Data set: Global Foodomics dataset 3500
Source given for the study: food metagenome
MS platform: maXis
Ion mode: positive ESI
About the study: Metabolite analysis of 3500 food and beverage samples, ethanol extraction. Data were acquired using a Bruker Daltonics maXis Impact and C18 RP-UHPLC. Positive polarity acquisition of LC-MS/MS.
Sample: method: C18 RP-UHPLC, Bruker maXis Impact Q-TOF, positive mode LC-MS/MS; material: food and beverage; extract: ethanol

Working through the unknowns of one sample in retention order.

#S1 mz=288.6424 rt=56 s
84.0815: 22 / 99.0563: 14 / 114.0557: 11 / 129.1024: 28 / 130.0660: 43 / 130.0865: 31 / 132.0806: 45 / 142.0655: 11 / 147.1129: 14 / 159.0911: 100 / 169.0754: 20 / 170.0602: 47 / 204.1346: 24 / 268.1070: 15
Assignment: By mass alone: 84.0815 C5H10N+. Possible markers: 84.0815 (lysine or pipecolate immonium).

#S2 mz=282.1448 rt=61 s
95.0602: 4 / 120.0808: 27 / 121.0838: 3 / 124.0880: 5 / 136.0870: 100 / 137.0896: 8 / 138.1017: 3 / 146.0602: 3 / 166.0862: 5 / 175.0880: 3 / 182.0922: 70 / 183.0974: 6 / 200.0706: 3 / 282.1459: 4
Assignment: Neutral losses: C6H10O4 to 136.0870. By mass alone: 136.0870 C7H10N3+, 120.0808 C8H10N+. Possible markers: 120.0808 (phenylalanine immonium). Ranked ion formulas (unconfirmed): C13H20N3O4+, score 0.48.

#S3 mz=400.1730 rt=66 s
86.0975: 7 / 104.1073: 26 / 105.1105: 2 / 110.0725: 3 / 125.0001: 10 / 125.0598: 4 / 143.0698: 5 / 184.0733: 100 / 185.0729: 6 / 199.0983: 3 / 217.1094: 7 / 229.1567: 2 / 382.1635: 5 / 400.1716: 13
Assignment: Tentatively the lipid LPC 7:1;O2 (C15H30NO9P, [M+H]+).
Peak assignments: 400.1716 precursor; 382.1635 C15H29NO8P+ loss of H2O; 184.0733 C5H15NO4P+; 143.0698 C7H11O3+; 125.0598 C7H9O2+; 125.0001 C2H6O4P+; 104.1073 C5H14NO+; 86.0975 C5H12N+

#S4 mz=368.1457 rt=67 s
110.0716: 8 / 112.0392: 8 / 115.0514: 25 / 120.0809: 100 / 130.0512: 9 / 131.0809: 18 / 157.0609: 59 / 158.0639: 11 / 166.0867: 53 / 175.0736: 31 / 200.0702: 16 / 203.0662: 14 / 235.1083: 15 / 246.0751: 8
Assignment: Likely Ser-Asp-Phe, NC(CO)C(=O)NC(CC(=O)O)C(=O)NC(Cc1ccccc1)C(=O)O or a close isomer (C16H21N3O7, [M+H]+).
Chance of each structure for C16H21N3O7 [M+H]+: Ser-Asp-Phe, NC(CO)C(=O)NC(CC(=O)O)C(=O)NC(Cc1ccccc1)C(=O)O: 0.72; none of these: 0.28
Peak assignments: 235.1083 C12H15N2O3+; 203.0662 C7H11N2O5+; 200.0702 C12H10NO2+; 175.0736 C9H9N3O+•; 166.0867 C9H12NO2+; 157.0609 C6H9N2O3+; 131.0809 C5H11N2O2+; 130.0512 C5H8NO3+; 120.0809 C8H10N+; 115.0514 C4H7N2O2+; 112.0392 C5H6NO2+; 110.0716 C5H8N3+

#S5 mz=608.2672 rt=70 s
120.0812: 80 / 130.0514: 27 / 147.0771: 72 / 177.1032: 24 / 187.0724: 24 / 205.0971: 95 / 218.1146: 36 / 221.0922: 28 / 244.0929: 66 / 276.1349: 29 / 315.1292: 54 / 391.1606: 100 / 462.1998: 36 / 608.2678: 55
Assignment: By mass alone: 120.0812 C8H10N+. Possible markers: 120.0812 (phenylalanine immonium).

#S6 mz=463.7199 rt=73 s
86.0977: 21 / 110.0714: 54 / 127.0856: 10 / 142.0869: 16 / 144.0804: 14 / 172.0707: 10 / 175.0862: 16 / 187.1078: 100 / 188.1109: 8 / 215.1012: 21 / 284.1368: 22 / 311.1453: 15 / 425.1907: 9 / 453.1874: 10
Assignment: By mass alone: 144.0804 C10H10N+, 142.0869 C7H12NO2+, 110.0714 C5H8N3+. Possible markers: 110.0714 (histidine immonium).

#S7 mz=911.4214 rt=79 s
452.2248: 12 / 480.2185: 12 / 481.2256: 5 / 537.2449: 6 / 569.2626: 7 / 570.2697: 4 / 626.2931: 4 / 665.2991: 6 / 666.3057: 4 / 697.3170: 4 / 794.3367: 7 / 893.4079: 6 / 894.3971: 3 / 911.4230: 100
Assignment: Neutral losses: NH3 to 894.3971.

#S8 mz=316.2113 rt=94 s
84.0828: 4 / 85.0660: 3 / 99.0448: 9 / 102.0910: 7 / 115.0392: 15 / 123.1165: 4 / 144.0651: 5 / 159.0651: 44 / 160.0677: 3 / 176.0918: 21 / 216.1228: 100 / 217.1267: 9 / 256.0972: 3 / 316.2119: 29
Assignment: Tentatively COC(=O)CCC(=O)OCCN1C(C)(C)CC(O)CC1(C)C or a related isomer (C16H29NO5, [M+H]+).
Chance of each structure for C16H29NO5 [M+H]+: COC(=O)CCC(=O)OCCN1C(C)(C)CC(O)CC1(C)C: 0.38; C=C(CC(=O)OC)OOCCN1C(C)(C)CC(O)CC1(C)C: 0.06; COC(=O)CCC(=O)OCCN1C(C)(C)CCC(O)C1(C)C: 0.03; none of these: 0.53
Peak assignments: 316.2119 precursor; 216.1228 C10H18NO4+; 176.0918 C7H14NO4+; 159.0651 C7H11O4+; 144.0651 C6H10NO3+; 123.1165 C9H15+; 115.0392 C5H7O3+; 102.0910 C5H12NO+; 99.0448 C5H7O2+

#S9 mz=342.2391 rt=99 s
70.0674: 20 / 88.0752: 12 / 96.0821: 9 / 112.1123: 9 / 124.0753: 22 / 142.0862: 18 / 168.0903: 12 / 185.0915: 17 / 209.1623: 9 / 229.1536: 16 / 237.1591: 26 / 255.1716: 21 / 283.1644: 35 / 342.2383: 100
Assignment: C17H32N3O4+; most likely C17H31N3O4 as [M+H]+. No structure assigned. This scan alone may not settle the call.
Peak assignments: 342.2383 precursor; 283.1644 C14H23N2O4+ loss of C3H9N; 255.1716 C13H23N2O3+ loss of C4H9NO; 237.1591 C13H21N2O2+; 185.0915 C8H13N2O3+; 168.0903 C8H12N2O2+•; 142.0862 C7H12NO2+; 124.0753 C7H10NO+; 112.1123 C7H14N+; 88.0752 C4H10NO+

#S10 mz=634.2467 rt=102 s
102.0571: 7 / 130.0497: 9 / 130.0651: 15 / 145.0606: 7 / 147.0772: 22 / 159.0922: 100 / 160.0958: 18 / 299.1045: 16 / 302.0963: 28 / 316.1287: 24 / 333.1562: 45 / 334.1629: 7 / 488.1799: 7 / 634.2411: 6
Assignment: By mass alone: 159.0922 C10H11N2+, 145.0606 C5H9N2O3+, 130.0651 C9H8N+, 130.0497 C5H8NO3+. Possible markers: 159.0922 (tryptophan immonium).

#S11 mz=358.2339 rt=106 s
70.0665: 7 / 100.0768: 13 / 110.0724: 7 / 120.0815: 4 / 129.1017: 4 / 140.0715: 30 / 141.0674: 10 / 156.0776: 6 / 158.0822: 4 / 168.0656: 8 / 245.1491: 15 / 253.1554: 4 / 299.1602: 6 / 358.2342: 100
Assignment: Neutral losses: C3H9N to 299.1602. By mass alone: 158.0822 C7H12NO3+, 140.0715 C7H10NO2+, 120.0815 C8H10N+, 100.0768 C5H10NO+. Possible markers: 120.0815 (phenylalanine immonium). Ranked ion formulas (unconfirmed): C17H32N3O5+, score 0.19.

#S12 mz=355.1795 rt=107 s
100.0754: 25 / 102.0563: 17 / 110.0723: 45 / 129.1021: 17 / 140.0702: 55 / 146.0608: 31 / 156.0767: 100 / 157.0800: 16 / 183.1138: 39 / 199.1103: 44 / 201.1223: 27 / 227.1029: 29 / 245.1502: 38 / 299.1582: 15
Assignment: By mass alone: 156.0767 C6H10N3O2+.

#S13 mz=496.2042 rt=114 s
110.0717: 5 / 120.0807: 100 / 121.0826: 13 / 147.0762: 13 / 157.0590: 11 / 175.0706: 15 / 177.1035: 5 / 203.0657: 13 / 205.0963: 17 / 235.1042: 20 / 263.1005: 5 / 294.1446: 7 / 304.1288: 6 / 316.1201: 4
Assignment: Ion formula probably C21H30N5O9+.
Peak assignments: 304.1288 C15H18N3O4+; 294.1446 C14H20N3O4+; 263.1005 C8H15N4O6+; 235.1042 C7H15N4O5+; 177.1035 C10H13N2O+; 147.0762 C5H11N2O3+; 120.0807 C8H10N+; 110.0717 C5H8N3+

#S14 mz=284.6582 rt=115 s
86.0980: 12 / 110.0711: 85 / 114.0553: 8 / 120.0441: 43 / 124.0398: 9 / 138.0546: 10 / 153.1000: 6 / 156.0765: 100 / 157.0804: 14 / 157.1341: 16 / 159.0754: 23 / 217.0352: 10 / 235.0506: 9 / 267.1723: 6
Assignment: No confident match or formula.

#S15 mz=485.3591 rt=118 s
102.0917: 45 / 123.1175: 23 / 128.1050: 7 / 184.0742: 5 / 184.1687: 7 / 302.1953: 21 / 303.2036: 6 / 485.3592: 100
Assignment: Likely CC1(C)CC(OC(=O)CCC(=O)OC2CC(C)(C)N(CCO)C(C)(C)C2)CC(C)(C)N1CCO (C26H48N2O6, [M+H]+).
Chance of each structure for C26H48N2O6 [M+H]+: CC1(C)CC(OC(=O)CCC(=O)OC2CC(C)(C)N(CCO)C(C)(C)C2)CC(C)(C)N1CCO: 0.70; CCON1C(C)(C)CC(OC(=O)CCC(=O)OC2CC(C)(C)N(OCC)C(C)(C)C2)CC1(C)C: 0.04; none of these: 0.26
Peak assignments: 485.3592 precursor; 302.1953 C15H28NO5+ (piece *OC(=O)CCC(=O)OC1CC(C)(C)N(CCO)C(C)(C)C1); 184.0742 C9H12O4+•; 123.1175 C9H15+; 102.0917 C5H12NO+
